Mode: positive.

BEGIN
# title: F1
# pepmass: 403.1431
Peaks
  97.064 [97]
  123.041 [92]
  123.078 [109]
  139.006 [65] [C6H4ClN2+]
  139.074 [56]
  169.049 [53]
  178.077 [116] [C14H10+•]
  179.075 [50]
  180.079 [266]
  190.063 [163]
  192.079 [403] [C14H10N+]
  196.074 [75]
  197.076 [60]
  205.077 [79] [C13H14Cl+ loss of C9H6N6]
  206.084 [240] [C14H10N2+•]
  207.091 [999] [C14H11N2+ loss of C8H9ClN4]
  208.092 [115]
  235.098 [73]
  241.073 [56]
  255.121 [79]
  258.104 [66] [C16H17ClN+ loss of C6H3N5]
  339.161 [71] [C22H19N4+ loss of HClN2]
END
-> Best ion formula, uncertain: C22H20ClN6+. Estimated probability 0.66. tR 4.9 min.
Chance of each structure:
CCC=Cc1nc(Cl)c(CO)n1Cc1ccc(-c2ccccc2-c2nn[nH]n2)cc1 as [M+H-H2O]+: 0.16
C#CCCc1nc(Cl)c(C)n1Cc1ccc(-c2ccccc2-c2nn[nH]n2)cc1 as [M+H]+ (in silico): 0.07
something else: 0.77

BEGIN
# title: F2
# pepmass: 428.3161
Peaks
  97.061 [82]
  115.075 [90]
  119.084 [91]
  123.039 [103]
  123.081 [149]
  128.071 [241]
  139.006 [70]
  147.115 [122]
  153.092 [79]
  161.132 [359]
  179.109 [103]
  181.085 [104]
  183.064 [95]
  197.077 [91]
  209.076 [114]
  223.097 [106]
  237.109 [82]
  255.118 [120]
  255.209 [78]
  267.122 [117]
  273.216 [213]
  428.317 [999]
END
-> Best ion formula, uncertain: C27H42NO3+. tR 4.9 min.

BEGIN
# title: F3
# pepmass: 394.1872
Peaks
  109.065 [40] [C7H9O+]
  111.079 [42]
  121.101 [52] [C9H13+]
  123.041 [53]
  123.080 [39]
  149.095 [43]
  153.069 [44] [C12H9+]
  180.081 [149] [C13H10N+]
  181.083 [61]
  190.064 [88] [C14H8N+]
  191.069 [60]
  195.091 [57]
  206.084 [130] [C14H10N2+•]
  207.091 [999] [C14H11N2+ loss of C7H13N3O3]
  208.092 [107]
  209.074 [39]
  223.099 [66]
  235.097 [515] [C14H11N4+ loss of C7H13NO3]
  236.099 [103]
  265.101 [39]
  291.149 [57] [C19H19N2O+ loss of C2H5N3O2]
  310.127 [41]
END
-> C21H24N5O3+; most likely C21H23N5O3 as [M+H]+. No structure assigned. Class: Carboxylic acids and derivatives. Estimated probability 0.74. tR 5.6 min.

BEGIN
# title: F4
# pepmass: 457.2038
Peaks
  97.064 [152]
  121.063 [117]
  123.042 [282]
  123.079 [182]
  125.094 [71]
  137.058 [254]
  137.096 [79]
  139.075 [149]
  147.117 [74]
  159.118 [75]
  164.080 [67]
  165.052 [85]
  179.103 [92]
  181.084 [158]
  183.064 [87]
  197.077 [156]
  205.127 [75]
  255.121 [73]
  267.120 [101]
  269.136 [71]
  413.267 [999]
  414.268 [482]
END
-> By mass alone: 147.117 C11H15+, 137.096 C9H13O+, 97.064 C6H9O+. tR 6.1 min.

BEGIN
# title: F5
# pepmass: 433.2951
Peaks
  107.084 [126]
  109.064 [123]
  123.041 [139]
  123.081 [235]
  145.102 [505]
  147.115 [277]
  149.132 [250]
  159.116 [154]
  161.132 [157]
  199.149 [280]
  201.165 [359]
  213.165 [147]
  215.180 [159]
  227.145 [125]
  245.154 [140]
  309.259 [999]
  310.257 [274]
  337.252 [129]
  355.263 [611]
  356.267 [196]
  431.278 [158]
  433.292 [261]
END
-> By mass alone: 161.132 C12H17+, 149.132 C11H17+, 109.064 C7H9O+. tR 7.2 min.

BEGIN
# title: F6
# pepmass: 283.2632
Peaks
  69.070 [435] [C5H9+]
  79.054 [441] [C6H7+]
  81.069 [604] [C6H9+]
  83.086 [661] [C6H11+]
  91.055 [169] [C7H7+ loss of C11H28O2]
  93.070 [954] [C7H9+ loss of C11H26O2]
  95.085 [810] [C7H11+ loss of C11H24O2]
  97.064 [664] [C6H9O+ loss of C12H26O]
  97.101 [761] [C7H13+ loss of C11H22O2]
  107.085 [999] [C8H11+ loss of C10H24O2]
  109.101 [462] [C8H13+ loss of C10H22O2]
  111.080 [320] [C7H11O+ loss of C11H24O]
  111.117 [195] [C8H15+ loss of C10H20O2]
  121.101 [981] [C9H13+ loss of C9H22O2]
  125.096 [284] [C8H13O+ loss of C10H22O]
  135.117 [959] [C10H15+ loss of C8H20O2]
  139.112 [351] [C9H15O+ loss of C9H20O]
  149.132 [769] [C11H17+ loss of C7H18O2]
  153.128 [236] [C10H17O+ loss of C8H18O]
  163.148 [399]
  177.165 [240]
  191.180 [205]
END
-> C18H35O2+; most likely C18H34O2 as [M+H]+. No structure assigned. Class: Fatty Acyls. Estimated probability 0.86. tR 7.6 min.

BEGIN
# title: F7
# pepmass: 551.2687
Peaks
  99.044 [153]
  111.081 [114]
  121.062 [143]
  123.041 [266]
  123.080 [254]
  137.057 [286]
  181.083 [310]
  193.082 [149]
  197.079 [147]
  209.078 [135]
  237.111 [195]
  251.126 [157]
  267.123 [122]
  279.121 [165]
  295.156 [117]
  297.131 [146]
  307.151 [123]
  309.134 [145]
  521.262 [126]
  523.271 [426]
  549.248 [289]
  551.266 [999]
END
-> By mass alone: 99.044 C5H7O2+. tR 8.3 min.

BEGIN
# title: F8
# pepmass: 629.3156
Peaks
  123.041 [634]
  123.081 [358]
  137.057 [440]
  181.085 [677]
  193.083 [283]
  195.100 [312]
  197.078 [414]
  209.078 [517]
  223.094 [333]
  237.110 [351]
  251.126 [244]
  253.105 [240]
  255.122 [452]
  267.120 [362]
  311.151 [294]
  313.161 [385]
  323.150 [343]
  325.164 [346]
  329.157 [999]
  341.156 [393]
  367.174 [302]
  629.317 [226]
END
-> No confident match or formula. tR 9.0 min.

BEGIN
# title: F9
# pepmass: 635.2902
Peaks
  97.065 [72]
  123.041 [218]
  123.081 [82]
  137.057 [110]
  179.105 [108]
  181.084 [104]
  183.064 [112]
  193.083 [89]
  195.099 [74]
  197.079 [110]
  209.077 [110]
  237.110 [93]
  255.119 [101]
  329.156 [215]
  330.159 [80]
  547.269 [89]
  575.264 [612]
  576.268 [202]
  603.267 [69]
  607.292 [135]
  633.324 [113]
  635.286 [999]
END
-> By mass alone: 97.065 C6H9O+. tR 9.0 min.

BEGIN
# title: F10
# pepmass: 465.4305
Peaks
  95.086 [416] [C7H11+]
  97.100 [246] [C7H13+]
  109.101 [999] [C8H13+]
  111.080 [383] [C7H11O+]
  121.100 [395] [C9H13+]
  123.041 [402]
  123.080 [531]
  123.117 [477] [C9H15+]
  135.118 [281]
  137.095 [381] [C9H13O+]
  137.133 [247]
  139.077 [201]
  139.112 [202]
  149.131 [205] [C11H17+]
  151.147 [453] [C11H19+]
  235.130 [212]
  237.110 [516]
  251.128 [218]
  447.420 [389] [C30H55O2+ loss of H2O]
  463.232 [209]
  463.260 [215]
  463.416 [225]
END
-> Best ion formula, uncertain: C30H57O3+. Estimated probability 0.66. tR 9.9 min.

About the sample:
Source given for the study: Homo sapiens
Instrument: maXis
This injection: method: C18 RP-UHPLC, positive polarity, Bruker maXis Impact; extract: ethanol
Title: CIAO C18-LC-MS/MS Positive Polarity
Tags: fecal, plasma, food
